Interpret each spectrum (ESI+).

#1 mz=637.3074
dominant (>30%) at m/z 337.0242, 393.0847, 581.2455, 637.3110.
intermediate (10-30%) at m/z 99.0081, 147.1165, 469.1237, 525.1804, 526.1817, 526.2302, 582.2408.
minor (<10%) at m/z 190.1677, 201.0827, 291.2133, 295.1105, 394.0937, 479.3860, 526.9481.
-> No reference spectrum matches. Formula: undetermined. Precursor loses C4H8 to 581.2455. Fragments with one fitting formula: 147.1165 C11H15+, 99.0081 C4H3O3+. RT 512 s.

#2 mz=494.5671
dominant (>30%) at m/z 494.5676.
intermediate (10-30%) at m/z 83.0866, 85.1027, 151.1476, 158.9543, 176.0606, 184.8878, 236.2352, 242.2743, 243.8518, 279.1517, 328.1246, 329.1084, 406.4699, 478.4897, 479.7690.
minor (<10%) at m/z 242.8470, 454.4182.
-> Tentative composition C34H72N+. A better scan would help confirm this. RT 597 s.

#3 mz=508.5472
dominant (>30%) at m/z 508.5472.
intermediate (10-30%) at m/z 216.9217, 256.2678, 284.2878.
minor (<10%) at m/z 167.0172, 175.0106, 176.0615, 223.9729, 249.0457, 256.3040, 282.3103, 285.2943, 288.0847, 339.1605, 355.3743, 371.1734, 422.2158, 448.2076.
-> Tentative composition C34H70NO+. A better scan would help confirm this. RT 756 s.

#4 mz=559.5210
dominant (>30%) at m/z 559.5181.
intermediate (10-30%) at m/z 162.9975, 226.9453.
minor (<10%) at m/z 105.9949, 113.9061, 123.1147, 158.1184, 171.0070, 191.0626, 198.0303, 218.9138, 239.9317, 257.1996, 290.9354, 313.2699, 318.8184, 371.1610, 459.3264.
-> Tentative composition C34H68N2NaO2+. Another ion of the same compound would help confirm this. RT 718 s.

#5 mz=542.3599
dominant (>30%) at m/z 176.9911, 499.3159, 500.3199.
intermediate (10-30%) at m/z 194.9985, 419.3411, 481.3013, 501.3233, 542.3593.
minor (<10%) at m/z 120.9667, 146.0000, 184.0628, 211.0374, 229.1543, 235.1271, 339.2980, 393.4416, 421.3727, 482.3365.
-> Tentative composition C27H54NNaO6P+. A better scan would help confirm this. RT 497 s.
Annotated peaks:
  m/z 542.3593 C27H54NNaO6P+ precursor
  m/z 499.3159 C25H49NaO6P+ loss of C2H5N
  m/z 482.3365 C25H50NNaO4P+ loss of C2H4O2
  m/z 176.9911 C3H7NaO5P+
  m/z 146.0000 C4H5NO3P+

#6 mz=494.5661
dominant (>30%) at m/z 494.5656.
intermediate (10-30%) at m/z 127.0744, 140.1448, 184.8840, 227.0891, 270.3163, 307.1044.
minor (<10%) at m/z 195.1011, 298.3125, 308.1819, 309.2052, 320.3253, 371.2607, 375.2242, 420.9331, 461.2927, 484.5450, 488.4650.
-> Tentative composition C34H72N+. RT 552 s.

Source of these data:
Organism or sample type: Homo sapiens
Instrument: maXis
Study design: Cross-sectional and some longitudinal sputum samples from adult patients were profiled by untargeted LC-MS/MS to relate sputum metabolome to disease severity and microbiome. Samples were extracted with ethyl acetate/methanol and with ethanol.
Sample metadata: method: C18 reversed-phase, positive ESI, maXis qTOF; material: sputum
Data set: Cross Sectional CF Sputum Samples
